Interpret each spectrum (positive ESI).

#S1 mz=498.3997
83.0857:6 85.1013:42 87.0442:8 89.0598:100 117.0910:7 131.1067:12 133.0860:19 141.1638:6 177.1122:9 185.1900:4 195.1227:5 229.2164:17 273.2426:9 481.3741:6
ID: [M+NH4]+ of C25H52O8; a weak lead is CCCCCCCCCCCOCCOCCOCCOCCOCCOCCOCCO or something close to it. Class: Organooxygen compounds. Confidence 0.51. RT 637 s.
Peak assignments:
481.3741: C25H53O8+ loss of NH3
273.2426: C16H33O3+
229.2164: C14H29O2+
195.1227: C8H19O5+
185.1900: C12H25O+
177.1122: C8H17O4+
141.1638: C10H21+
133.0860: C6H13O3+
131.1067: C7H15O2+
117.0910: C6H13O2+
89.0598: C4H9O2+
87.0442: C4H7O2+
85.1013: C6H13+
83.0857: C6H11+

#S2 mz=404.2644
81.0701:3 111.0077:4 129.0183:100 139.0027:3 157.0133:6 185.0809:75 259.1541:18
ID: Likely formula C20H34O7 ([M+NH4]+, ion C20H38NO7+). Confidence 0.87. RT 637 s.
Peak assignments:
259.1541: C13H23O5+ loss of C7H15NO2
185.0809: C9H13O4+
157.0133: C6H5O5+
129.0183: C5H5O4+
111.0077: C5H3O3+

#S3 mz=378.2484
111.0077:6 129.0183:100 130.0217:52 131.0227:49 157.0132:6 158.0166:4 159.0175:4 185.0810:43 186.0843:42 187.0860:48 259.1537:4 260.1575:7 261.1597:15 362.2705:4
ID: [M+NH4]+ of C18H32O7; a weak lead is Tributyl citrate, CCCCOC(=O)CC(O)(CC(=O)OCCCC)C(=O)OCCCC or something close to it. RT 637 s.

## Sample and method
Source given for the study: environmental samples
MS platform: Q Exactive
Study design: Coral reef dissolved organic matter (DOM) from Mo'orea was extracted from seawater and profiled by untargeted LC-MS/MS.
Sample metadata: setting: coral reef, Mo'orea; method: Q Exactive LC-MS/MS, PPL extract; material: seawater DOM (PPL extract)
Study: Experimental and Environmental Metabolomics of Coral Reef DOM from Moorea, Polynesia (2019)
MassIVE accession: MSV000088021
